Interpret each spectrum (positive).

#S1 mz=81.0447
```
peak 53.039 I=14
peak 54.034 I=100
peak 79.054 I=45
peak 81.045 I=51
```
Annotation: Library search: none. No formula scored well. Losses from the precursor: HCN to 54.034. Small ions: 54.034 C3H4N+, 53.039 C4H5+. RT = 14.1 min

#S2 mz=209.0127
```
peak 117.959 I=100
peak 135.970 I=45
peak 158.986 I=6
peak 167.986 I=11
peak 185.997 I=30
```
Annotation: Reads as inorganic or metal-containing ion. Estimated probability 0.80. RT = 14.1 min

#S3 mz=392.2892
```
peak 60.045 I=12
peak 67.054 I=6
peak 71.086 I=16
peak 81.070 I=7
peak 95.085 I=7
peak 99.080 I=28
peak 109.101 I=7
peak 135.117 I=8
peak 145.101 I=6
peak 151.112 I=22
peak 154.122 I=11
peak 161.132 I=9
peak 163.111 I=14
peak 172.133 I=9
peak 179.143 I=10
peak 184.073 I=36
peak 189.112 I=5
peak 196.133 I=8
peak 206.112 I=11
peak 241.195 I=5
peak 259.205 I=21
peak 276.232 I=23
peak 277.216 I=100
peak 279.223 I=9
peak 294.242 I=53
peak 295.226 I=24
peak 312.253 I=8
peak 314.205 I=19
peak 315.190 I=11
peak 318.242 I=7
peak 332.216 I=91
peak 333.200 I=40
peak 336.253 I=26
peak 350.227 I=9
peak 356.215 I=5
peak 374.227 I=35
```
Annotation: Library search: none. No formula scored well. Small ions: 172.133 C9H18NO2+, 163.111 C11H15O+, 161.132 C12H17+, 154.122 C9H16NO+, 151.112 C10H15O+, 99.080 C6H11O+, 71.086 C5H11+, 60.045 C2H6NO+. RT = 14.1 min

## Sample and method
Sample origin: Homo sapiens
Material: cord serum
Method: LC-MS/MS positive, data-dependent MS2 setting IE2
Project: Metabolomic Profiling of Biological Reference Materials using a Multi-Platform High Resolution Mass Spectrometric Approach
